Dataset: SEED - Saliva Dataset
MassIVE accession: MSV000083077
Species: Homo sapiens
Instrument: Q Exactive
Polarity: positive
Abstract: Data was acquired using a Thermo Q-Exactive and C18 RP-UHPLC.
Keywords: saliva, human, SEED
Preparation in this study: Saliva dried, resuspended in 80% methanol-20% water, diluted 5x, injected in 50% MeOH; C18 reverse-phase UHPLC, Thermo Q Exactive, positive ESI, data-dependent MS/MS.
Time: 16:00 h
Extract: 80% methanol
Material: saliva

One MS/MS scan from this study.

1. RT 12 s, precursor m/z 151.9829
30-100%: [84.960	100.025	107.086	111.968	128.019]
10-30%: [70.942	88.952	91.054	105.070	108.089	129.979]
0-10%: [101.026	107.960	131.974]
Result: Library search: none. Formula: undetermined.
